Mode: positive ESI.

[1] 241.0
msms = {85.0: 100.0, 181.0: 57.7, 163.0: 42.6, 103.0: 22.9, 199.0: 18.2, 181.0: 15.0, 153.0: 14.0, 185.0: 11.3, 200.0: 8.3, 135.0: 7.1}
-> Reads as inorganic or metal-containing ion. (p = 0.80). It comes off at 3.0 min.

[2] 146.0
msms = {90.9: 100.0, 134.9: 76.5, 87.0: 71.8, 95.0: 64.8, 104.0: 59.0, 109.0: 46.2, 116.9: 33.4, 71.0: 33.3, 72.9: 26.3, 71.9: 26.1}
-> Reads as inorganic or metal-containing ion. This scan alone may not settle the call. (p = 0.54). It comes off at 3.1 min.

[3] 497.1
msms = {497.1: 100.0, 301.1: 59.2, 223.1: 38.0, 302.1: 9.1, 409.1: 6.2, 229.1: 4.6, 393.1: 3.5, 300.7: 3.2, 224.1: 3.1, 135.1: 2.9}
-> Tentatively COC(=O)c1cc(OC)cc(OC)c1C(=O)c1c(OC)cc2c(c1O)C1CCC(O)C(C)(O2)O1 (C24H26O10, [M+Na]+). Likely class: Benzene and substituted derivatives. (p = 0.50). It comes off at 3.4 min.
Candidates for C24H26O10 [M+Na]+, with the chance of each: 50% COC(=O)c1cc(OC)cc(OC)c1C(=O)c1c(OC)cc2c(c1O)C1CCC(O)C(C)(O2)O1; 50% other

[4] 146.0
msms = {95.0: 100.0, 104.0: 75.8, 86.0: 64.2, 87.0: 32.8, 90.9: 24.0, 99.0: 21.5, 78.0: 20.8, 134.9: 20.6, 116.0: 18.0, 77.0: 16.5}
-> Reads as inorganic or metal-containing ion. This scan alone may not settle the call. (p = 0.62). It comes off at 3.9 min.

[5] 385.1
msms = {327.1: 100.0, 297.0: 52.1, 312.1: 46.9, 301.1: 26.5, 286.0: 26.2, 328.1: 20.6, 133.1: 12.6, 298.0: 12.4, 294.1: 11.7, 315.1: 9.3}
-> Tentatively COc1c2c(c(O)c3c(=O)c4c(OC)cccc4oc13)C1CCCC(C)(O2)O1 or a related isomer (C21H20O7, [M+H]+). Likely class: Benzopyrans. (p = 0.64). It comes off at 3.9 min.
Candidates for C21H20O7 [M+H]+, with the chance of each: 36% COc1c2c(c(O)c3c(=O)c4c(OC)cccc4oc13)C1CCCC(C)(O2)O1; 64% other

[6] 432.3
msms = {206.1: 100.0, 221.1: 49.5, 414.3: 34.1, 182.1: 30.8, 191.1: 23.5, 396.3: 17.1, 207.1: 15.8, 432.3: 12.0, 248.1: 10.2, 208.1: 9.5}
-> Tentative composition C25H38NO5+. (p = 0.77). It comes off at 3.9 min.

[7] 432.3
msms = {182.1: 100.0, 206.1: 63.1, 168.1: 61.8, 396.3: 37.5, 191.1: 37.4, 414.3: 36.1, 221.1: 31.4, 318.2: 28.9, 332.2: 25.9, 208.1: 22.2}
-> Tentative composition C25H38NO5+. (p = 0.53). It comes off at 3.9 min.

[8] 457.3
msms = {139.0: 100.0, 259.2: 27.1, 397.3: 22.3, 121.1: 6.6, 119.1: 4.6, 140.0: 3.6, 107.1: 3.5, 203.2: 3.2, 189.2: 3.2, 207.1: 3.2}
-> C28H41O5+; most likely C28H40O5 as [M+H]+. No structure assigned. Likely class: Naphthopyrans. (p = 0.86). It comes off at 4.7 min.
Candidates for C28H40O5 [M+H]+, with the chance of each: 30% Aszonapyrone A, C=C1CCC2C(C)(CCC3C(C)(C)C(OC(C)=O)CCC32C)C1Cc1c(O)cc(C)oc1=O; 24% Chevalone C, CC(=O)OC1CCC2(C)C(CCC3(C)C4Cc5c(oc(C)cc5=O)OC4(C)CCC32)C1(C)C; 14% Chevalone B, CC(=O)OC1CCC2(C)C(CCC3(C)C4Cc5c(cc(C)oc5=O)OC4(C)CCC32)C1(C)C; 8% Sartorypyrone A, C=C1CCC(OC(C)=O)C(C)(C)C1CCC(C)=CCCC(C)=CCc1c(O)cc(C)oc1=O; 6% sartorypyrone G, C=C1CCC2C(C)(C)C(OC(C)=O)CCC2(C)C1CCC(C)=CCc1c(O)cc(C)oc1=O; 18% other

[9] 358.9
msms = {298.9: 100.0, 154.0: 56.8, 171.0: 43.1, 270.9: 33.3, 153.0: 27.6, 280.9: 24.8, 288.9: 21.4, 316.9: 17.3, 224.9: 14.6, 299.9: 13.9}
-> Reads as inorganic or metal-containing ion. This scan alone may not settle the call. (p = 0.78). It comes off at 5.6 min.

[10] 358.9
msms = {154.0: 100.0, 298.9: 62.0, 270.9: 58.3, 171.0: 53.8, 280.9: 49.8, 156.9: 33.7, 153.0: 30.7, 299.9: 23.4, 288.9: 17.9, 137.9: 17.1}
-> Reads as inorganic or metal-containing ion. This scan alone may not settle the call. (p = 0.74). It comes off at 5.6 min.

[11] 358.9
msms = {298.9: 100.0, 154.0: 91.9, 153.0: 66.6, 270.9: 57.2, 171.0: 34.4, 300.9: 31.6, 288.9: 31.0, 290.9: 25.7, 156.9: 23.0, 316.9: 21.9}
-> Reads as inorganic or metal-containing ion. This scan alone may not settle the call. (p = 0.72). It comes off at 5.7 min.

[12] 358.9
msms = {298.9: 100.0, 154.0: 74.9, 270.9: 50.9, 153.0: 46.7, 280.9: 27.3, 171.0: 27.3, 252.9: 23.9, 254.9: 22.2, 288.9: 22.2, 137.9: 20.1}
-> Reads as inorganic or metal-containing ion. (p = 0.80). It comes off at 5.7 min.

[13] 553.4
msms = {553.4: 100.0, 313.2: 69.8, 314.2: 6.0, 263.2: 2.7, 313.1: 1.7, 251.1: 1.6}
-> C30H58NaO5S+; most likely C30H58O5S as [M+Na]+. No structure assigned. (p = 0.71). It comes off at 5.8 min.
Candidates for C30H58O5S [M+Na]+, with the chance of each: 37% Didodecyl 3,3'-sulphinylbispropionate, CCCCCCCCCCCCOC(=O)CC[S+]([O-])CCC(=O)OCCCCCCCCCCCC; 63% other

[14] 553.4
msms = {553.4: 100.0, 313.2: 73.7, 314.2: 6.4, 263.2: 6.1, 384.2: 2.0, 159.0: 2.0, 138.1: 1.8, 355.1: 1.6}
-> Tentative composition C30H58NaO5S+. (p = 0.71). It comes off at 5.8 min.
Candidates for C30H58O5S [M+Na]+, with the chance of each: 37% Didodecyl 3,3'-sulphinylbispropionate, CCCCCCCCCCCCOC(=O)CC[S+]([O-])CCC(=O)OCCCCCCCCCCCC; 63% other

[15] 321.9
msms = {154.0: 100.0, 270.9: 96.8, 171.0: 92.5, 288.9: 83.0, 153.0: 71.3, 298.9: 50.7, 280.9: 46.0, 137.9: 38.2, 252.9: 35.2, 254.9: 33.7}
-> Reads as inorganic or metal-containing ion. This scan alone may not settle the call. (p = 0.75). It comes off at 5.9 min.

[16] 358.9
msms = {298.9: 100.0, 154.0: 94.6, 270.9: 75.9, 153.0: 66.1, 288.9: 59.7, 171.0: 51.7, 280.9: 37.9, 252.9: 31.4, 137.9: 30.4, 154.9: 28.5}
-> Reads as inorganic or metal-containing ion. This scan alone may not settle the call. (p = 0.73). It comes off at 5.9 min.

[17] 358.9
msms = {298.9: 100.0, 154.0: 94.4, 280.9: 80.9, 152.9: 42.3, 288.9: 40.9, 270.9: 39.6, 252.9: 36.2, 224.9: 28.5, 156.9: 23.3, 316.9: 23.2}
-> Reads as inorganic or metal-containing ion. This scan alone may not settle the call. (p = 0.72). It comes off at 5.9 min.

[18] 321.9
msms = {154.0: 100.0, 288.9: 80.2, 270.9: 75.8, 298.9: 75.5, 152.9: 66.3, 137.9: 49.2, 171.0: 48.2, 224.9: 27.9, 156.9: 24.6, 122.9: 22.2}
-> Reads as inorganic or metal-containing ion. This scan alone may not settle the call. (p = 0.78). It comes off at 6.0 min.

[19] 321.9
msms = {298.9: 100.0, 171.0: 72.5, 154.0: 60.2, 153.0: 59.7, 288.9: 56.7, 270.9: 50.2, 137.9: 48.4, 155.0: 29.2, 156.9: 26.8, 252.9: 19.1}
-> Reads as inorganic or metal-containing ion. This scan alone may not settle the call. (p = 0.77). It comes off at 6.0 min.

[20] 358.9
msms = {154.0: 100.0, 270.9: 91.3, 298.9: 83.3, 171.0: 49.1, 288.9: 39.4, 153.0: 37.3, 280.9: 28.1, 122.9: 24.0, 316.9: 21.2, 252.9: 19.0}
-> Reads as inorganic or metal-containing ion. This scan alone may not settle the call. (p = 0.69). It comes off at 6.1 min.

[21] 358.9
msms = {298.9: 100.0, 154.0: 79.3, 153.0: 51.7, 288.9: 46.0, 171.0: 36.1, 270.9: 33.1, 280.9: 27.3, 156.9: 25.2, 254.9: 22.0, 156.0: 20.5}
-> Reads as inorganic or metal-containing ion. This scan alone may not settle the call. (p = 0.66). It comes off at 6.2 min.

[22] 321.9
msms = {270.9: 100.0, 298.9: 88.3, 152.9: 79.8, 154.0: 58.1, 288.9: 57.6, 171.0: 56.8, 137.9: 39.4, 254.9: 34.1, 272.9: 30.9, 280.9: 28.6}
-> Reads as inorganic or metal-containing ion. This scan alone may not settle the call. (p = 0.78). It comes off at 6.2 min.

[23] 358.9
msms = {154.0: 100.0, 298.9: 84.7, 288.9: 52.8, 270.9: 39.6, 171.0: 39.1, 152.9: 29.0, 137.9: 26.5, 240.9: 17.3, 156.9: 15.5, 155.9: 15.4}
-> Reads as inorganic or metal-containing ion. This scan alone may not settle the call. (p = 0.75). It comes off at 6.2 min.

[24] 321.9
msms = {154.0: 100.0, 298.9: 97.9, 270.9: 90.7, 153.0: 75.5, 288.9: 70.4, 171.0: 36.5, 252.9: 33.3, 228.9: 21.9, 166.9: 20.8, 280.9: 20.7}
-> Reads as inorganic or metal-containing ion. (p = 0.80). It comes off at 6.2 min.

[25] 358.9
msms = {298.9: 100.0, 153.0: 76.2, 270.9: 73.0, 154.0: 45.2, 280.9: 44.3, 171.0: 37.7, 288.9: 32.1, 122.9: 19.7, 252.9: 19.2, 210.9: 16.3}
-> Reads as inorganic or metal-containing ion. This scan alone may not settle the call. (p = 0.72). It comes off at 6.3 min.

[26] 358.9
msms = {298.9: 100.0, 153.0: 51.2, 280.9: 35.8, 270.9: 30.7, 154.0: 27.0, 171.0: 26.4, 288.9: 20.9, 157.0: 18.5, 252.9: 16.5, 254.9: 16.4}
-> Reads as inorganic or metal-containing ion. This scan alone may not settle the call. (p = 0.75). It comes off at 6.4 min.

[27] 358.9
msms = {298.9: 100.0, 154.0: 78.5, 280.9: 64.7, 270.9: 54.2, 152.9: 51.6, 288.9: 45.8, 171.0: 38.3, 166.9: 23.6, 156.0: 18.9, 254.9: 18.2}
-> Reads as inorganic or metal-containing ion. This scan alone may not settle the call. (p = 0.73). It comes off at 6.5 min.

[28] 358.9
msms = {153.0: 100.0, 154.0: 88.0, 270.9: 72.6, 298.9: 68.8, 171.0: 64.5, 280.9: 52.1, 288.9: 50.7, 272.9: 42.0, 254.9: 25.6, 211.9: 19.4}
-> Reads as inorganic or metal-containing ion. This scan alone may not settle the call. (p = 0.74). It comes off at 6.7 min.

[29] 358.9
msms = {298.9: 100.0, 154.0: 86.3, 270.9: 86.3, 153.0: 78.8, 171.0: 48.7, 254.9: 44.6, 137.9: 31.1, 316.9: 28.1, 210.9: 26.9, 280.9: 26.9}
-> Reads as inorganic or metal-containing ion. This scan alone may not settle the call. (p = 0.67). It comes off at 6.8 min.

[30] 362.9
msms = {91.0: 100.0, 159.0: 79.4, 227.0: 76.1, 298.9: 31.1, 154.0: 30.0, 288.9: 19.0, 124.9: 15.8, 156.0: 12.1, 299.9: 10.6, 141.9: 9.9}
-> Reads as inorganic or metal-containing ion. This scan alone may not settle the call. (p = 0.70). It comes off at 7.2 min.

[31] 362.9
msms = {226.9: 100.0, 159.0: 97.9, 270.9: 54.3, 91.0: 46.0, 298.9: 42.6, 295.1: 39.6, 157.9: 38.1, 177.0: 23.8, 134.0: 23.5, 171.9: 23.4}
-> Reads as inorganic or metal-containing ion. This scan alone may not settle the call. (p = 0.74). It comes off at 7.2 min.

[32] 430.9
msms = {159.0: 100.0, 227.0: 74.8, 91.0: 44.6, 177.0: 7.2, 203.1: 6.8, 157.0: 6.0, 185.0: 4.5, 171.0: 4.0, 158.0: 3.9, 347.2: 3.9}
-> Reads as inorganic or metal-containing ion. (p = 0.80). It comes off at 7.4 min.

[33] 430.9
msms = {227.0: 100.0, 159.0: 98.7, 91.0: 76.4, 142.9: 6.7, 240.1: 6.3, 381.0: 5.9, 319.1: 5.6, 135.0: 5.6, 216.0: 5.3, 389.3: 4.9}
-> Reads as inorganic or metal-containing ion. (p = 0.80). It comes off at 7.4 min.

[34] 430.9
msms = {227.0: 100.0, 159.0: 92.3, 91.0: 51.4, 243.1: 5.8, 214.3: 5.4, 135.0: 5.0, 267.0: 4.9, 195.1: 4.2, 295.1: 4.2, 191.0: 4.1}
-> Reads as inorganic or metal-containing ion. (p = 0.80). It comes off at 7.4 min.

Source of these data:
Mass spectrometer: Maxis II HD Bruker q-TOF
This injection: run type: standard
Project: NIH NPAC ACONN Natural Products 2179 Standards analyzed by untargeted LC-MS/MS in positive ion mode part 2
